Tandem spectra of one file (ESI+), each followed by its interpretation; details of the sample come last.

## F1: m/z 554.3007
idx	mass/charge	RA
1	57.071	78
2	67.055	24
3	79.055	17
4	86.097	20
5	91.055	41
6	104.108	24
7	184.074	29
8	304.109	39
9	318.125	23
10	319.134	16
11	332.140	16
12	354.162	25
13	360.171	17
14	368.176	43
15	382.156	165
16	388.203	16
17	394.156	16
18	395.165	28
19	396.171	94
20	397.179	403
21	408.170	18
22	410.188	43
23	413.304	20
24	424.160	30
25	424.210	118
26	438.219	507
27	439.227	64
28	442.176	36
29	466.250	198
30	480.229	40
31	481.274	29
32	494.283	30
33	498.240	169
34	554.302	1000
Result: Neutral losses: C4H8 to 498.240. By mass alone: 91.055 C7H7+, 57.071 C4H9+. Ranked ion formulas (unconfirmed): C34H40N3O4+ (94% of fragment height). tR 178 s.

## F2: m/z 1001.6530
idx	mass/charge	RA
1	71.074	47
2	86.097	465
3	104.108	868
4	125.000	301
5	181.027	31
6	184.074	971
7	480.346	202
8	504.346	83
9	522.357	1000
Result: By mass alone: 104.108 C5H14NO+, 86.097 C5H12N+. Often a marker: 104.108 (choline); isomers are possible. tR 178 s.

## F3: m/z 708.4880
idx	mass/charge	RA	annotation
1	57.071	617	C4H9+
2	71.086	35
3	86.097	77
4	87.045	260	C4H7O2+
5	89.060	1000	C4H9O2+
6	91.055	91	C7H7+
7	93.071	39
8	119.086	68	C9H11+
9	121.065	241	C8H9O+
10	125.001	47
11	131.071	101	C6H11O3+
12	133.086	698	C6H13O3+
13	135.081	36
14	147.081	146	C10H11O+
15	149.096	63	C10H13O+
16	150.068	71
17	163.112	31
18	165.092	105	C10H13O2+
19	175.097	55	C8H15O4+
20	177.113	267	C8H17O4+
21	184.074	281	C9H12O4+•
22	191.107	32
23	209.118	31
24	211.134	34
25	221.139	76	C10H21O5+
26	233.191	214	C16H25O+
27	235.134	35
28	259.207	44	C18H27O+
29	277.217	299	C18H29O2+
30	303.233	37
31	321.244	114	C20H33O3+
32	579.341	45	C28H51O12+
33	691.463	112
34	708.490	128	C36H70NO12+ (precursor)
Result: Tentatively Octoxynol-11, CC(C)(C)CC(C)(C)c1ccc(OCCOCCOCCOCCOCCOCCOCCOCCOCCOCCOCCO)cc1 (C36H66O12, [M+NH4]+). tR 179 s.
Possible structures for C36H66O12 [M+NH4]+ (probability): 0.63 Octoxynol-11, CC(C)(C)CC(C)(C)c1ccc(OCCOCCOCCOCCOCCOCCOCCOCCOCCOCCOCCO)cc1 | 0.03 CCCCCCCCc1ccc(OCCOCCOCCOCCOCCOCCOCCOCCOCCOCCOCCO)cc1 | 0.34 none of these

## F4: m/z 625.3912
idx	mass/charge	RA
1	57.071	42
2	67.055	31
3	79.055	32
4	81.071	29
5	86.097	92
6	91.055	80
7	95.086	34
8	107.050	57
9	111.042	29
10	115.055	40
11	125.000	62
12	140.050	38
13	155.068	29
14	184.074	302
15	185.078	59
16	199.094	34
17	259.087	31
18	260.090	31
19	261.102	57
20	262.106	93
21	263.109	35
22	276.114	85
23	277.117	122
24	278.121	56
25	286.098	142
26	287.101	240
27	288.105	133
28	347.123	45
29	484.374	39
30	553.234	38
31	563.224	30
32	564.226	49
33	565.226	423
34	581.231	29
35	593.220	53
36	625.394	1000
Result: By mass alone: 115.055 C9H7+, 107.050 C7H7O+, 95.086 C7H11+, 91.055 C7H7+, 86.097 C5H12N+, 81.071 C6H9+, 79.055 C6H7+, 67.055 C5H7+, 57.071 C4H9+. Often a marker: 91.055 (benzyl or tropylium); isomers are possible. tR 180 s.

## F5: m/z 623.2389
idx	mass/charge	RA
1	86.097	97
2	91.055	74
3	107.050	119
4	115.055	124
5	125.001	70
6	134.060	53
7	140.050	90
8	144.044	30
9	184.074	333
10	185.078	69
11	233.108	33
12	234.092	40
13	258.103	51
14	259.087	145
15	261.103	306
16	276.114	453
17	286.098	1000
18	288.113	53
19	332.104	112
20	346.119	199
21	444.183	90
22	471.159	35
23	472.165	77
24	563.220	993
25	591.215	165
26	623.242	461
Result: Neutral losses: CH4O to 591.215, C2H4O2 to 563.220. By mass alone: 115.055 C9H7+, 107.050 C7H7O+, 91.055 C7H7+, 86.097 C5H12N+. tR 181 s.

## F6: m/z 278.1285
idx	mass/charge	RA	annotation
1	57.071	16	C4H9+
2	67.055	39	C5H7+
3	79.055	16	C6H7+ from *c1ccccc1
4	81.071	51	C6H9+
5	91.055	30	C7H7+ benzyl/tropylium
6	93.071	21	C7H9+ from *Cc1ccccc1
7	95.086	45	C7H11+
8	107.050	19	C7H7O+
9	107.086	11
10	109.102	24
11	115.055	17	C9H7+
12	123.118	14
13	132.045	109	C8H6NO+
14	133.053	35
15	134.061	14
16	146.061	49	C9H8NO+
17	160.064	17
18	173.072	148	C10H9N2O+
19	200.083	357	C11H10N3O+ from *Cc1nc(-c2ccc(O)cc2)cnc1N
20	236.173	29
21	243.212	17
22	261.103	24	C17H13N2O+ (NH3 lost)
23	261.222	29
24	278.129	1000	C17H16N3O+ (precursor)
Result: Likely Coelenteramine, Nc1ncc(-c2ccc(O)cc2)nc1Cc1ccccc1 (C17H15N3O, [M+H]+). tR 188 s.
Possible structures for C17H15N3O [M+H]+ (probability): 0.71 Coelenteramine, Nc1ncc(-c2ccc(O)cc2)nc1Cc1ccccc1 | 0.29 none of these

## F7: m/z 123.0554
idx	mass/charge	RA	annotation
1	53.039	10	C4H5+ (C2H2N2O lost)
2	67.055	11	C5H7+ (CN2O lost)
3	78.035	7
4	80.050	176	C5H6N+ (HNCO lost)
5	81.071	17
6	95.050	143
7	96.045	49	C5H6NO+ (HCN lost)
8	105.045	6
9	106.030	13	C6H4NO+ (NH3 lost)
10	123.056	1000	C6H7N2O+ (precursor)
Result: [M+H]+ of C6H6N2O; a weak lead is Nicotinamide, NC(=O)c1cccnc1 or something close to it. tR 189 s.
Possible structures for C6H6N2O [M+H]+ (probability): 0.48 Nicotinamide, NC(=O)c1cccnc1 | 0.52 none of these

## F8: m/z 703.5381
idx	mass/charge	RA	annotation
1	60.082	57	C3H10N+
2	86.097	272	C5H12N+
3	125.000	202	C2H6O4P+
4	184.074	1000	C5H15NO4P+
Result: Tentatively the lipid SM 33:2;O3 (C38H75N2O7P, [M+H]+). tR 190 s.

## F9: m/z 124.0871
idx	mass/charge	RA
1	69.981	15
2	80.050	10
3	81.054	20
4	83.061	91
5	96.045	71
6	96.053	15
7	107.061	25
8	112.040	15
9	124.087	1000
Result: Ion formula C6H10N3+; adduct and structure open. tR 191 s.

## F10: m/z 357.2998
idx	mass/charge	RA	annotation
1	55.055	516	C4H7+
2	57.034	107	C3H5O+
3	57.071	378	C4H9+
4	67.055	603	C5H7+
5	69.071	889	C5H9+
6	71.086	226	C5H11+
7	79.055	336	C6H7+
8	81.071	815	C6H9+
9	83.086	607	C6H11+
10	85.102	129	C6H13+
11	86.097	80
12	93.071	467	C7H9+
13	95.086	859	C7H11+
14	97.065	251	C6H9O+
15	97.102	450	C7H13+
16	107.086	334	C8H11+
17	109.102	413	C8H13+
18	111.081	104	C7H11O+
19	111.118	134	C8H15+
20	121.102	735	C9H13+
21	123.117	140	C9H15+
22	135.117	652	C10H15+
23	137.133	63	C10H17+
24	139.113	65	C9H15O+
25	149.133	252	C11H17+
26	151.149	76	C11H19+
27	163.148	119	C12H19+
28	165.165	80	C12H21+
29	177.165	62	C13H21+
30	184.074	220
31	247.243	705	C18H31+
32	264.269	93
33	265.253	1000
34	283.263	77
35	339.290	772	C21H39O3+ (H2O lost)
36	357.303	120	C21H41O4+ (precursor)
Result: Ion formula C21H41O4+; adduct and structure open. tR 195 s.

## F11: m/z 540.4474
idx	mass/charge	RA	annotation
1	56.050	58
2	57.071	228	C4H9+
3	58.042	40
4	59.050	51	C3H7O+
5	60.045	49
6	67.055	40	C5H7+
7	69.071	47	C5H9+
8	71.086	185	C5H11+
9	73.029	69	C3H5O2+
10	81.071	57	C6H9+
11	85.102	111	C6H13+
12	86.097	45
13	87.045	86	C4H7O2+
14	88.040	160
15	89.060	1000
16	95.086	68	C7H11+
17	97.102	42	C7H13+
18	98.985	131
19	102.055	115
20	106.050	66
21	117.092	41	C6H13O2+
22	130.086	55
23	133.086	584
24	142.027	50
25	155.011	39
26	177.113	216
27	184.074	144	C9H12O4+•
28	221.138	46
29	239.149	45
30	264.268	55
31	283.176	50	C12H27O7+
32	327.202	575	C14H31O8+
33	355.323	163
34	368.316	45
35	435.287	40
36	523.421	44
Result: [M+NH4]+ of C28H58O8; a weak lead is CCCCCCCCCCCCCCOCCOCCOCCOCCOCCOCCOCCO or something close to it. Class: Organooxygen compounds. tR 196 s.
Possible structures for C28H58O8 [M+NH4]+ (probability): 0.54 CCCCCCCCCCCCCCOCCOCCOCCOCCOCCOCCOCCO | 0.46 none of these

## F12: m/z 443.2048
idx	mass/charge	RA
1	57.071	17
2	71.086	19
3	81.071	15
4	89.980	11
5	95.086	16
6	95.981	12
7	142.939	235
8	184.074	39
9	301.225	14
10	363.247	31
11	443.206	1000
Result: By mass alone: 95.086 C7H11+, 81.071 C6H9+, 71.086 C5H11+, 57.071 C4H9+. tR 203 s.

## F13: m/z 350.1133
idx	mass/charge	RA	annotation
1	79.055	34
2	91.055	84	C7H7+
3	107.050	38
4	115.055	66	C9H7+
5	132.045	150	C8H6NO+
6	133.053	71
7	134.060	50	C8H8NO+
8	144.045	44	C9H6NO+
9	146.061	77	C9H8NO+
10	151.097	35
11	160.063	30
12	173.072	229	C10H9N2O+
13	200.083	519	C11H10N3O+
14	261.103	287	C17H13N2O+ (C2H3NO3 lost)
15	278.129	860	C17H16N3O+ (C2O3 lost)
16	288.114	127	C18H14N3O+ (CH2O3 lost)
17	304.108	32
18	306.124	1000	C18H16N3O2+ (CO2 lost)
19	350.116	91	C19H16N3O4+ (precursor)
Result: Ion C19H16N3O4+, likely [M+H]+ of C19H15N3O4; structure open. tR 203 s.

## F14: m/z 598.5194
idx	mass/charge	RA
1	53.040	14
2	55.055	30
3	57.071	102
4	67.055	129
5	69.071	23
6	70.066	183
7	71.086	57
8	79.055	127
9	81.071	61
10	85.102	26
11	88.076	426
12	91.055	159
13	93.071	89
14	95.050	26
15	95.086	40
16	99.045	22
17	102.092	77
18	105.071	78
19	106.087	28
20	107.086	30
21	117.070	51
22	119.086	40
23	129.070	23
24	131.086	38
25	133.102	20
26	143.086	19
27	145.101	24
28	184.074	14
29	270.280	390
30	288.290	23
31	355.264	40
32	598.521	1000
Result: Ranked ion formulas (unconfirmed): C39H68NO3+ (100% of fragment height). Assuming C39H68NO3+: fragment formulas: 355.264 C24H35O2+, 270.280 C17H36NO+, 145.101 C11H13+, 143.086 C11H11+, 133.102 C10H13+, 131.086 C10H11+, 129.070 C10H9+, 119.086 C9H11+, 117.070 C9H9+, 107.086 C8H11+, 106.087 C4H12NO2+, 105.071 C8H9+, 102.092 C5H12NO+, 99.045 C5H7O2+, 95.086 C7H11+, 95.050 C6H7O+, 93.071 C7H9+, 91.055 C7H7+, 88.076 C4H10NO+, 85.102 C6H13+, 81.071 C6H9+, 79.055 C6H7+, 71.086 C5H11+, 70.066 C4H8N+, 69.071 C5H9+, 67.055 C5H7+, 57.071 C4H9+, 55.055 C4H7+. tR 204 s.

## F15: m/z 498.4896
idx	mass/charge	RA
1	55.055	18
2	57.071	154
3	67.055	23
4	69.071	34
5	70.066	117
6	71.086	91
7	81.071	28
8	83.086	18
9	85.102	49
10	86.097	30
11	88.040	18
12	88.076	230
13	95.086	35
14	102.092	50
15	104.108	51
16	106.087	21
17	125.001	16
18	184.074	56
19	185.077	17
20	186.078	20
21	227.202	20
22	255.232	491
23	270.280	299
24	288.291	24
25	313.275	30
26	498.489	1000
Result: Ranked ion formulas (unconfirmed): C31H64NO3+ (93% of fragment height). Assuming C31H64NO3+: fragments: 313.275 C19H37O3+, 288.291 C17H38NO2+, 270.280 C17H36NO+, 255.232 C16H31O2+, 227.202 C14H27O2+, 106.087 C4H12NO2+, 104.108 C5H14NO+, 102.092 C5H12NO+, 95.086 C7H11+, 88.076 C4H10NO+, 86.097 C5H12N+, 85.102 C6H13+, 81.071 C6H9+, 71.086 C5H11+, 70.066 C4H8N+, 69.071 C5H9+, 67.055 C5H7+, 57.071 C4H9+. tR 205 s.

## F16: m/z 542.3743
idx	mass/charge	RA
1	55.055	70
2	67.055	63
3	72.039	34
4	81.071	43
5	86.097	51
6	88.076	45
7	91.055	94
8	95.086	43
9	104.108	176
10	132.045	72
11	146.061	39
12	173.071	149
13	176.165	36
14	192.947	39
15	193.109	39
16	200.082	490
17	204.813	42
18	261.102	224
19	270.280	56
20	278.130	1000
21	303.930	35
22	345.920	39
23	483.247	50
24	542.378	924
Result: By mass alone: 104.108 C5H14NO+, 91.055 C7H7+, 86.097 C5H12N+, 67.055 C5H7+, 55.055 C4H7+. Often a marker: 104.108 (choline); isomers are possible. tR 208 s.

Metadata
Species: Mus musculus
Instrument: Q Exactive Plus
Study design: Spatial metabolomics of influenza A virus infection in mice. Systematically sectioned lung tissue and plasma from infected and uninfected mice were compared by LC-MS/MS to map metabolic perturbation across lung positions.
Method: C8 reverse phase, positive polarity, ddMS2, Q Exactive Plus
Treatment: uninfected control
Extract: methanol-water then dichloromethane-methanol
Health: healthy
Material: lung tissue
Dataset: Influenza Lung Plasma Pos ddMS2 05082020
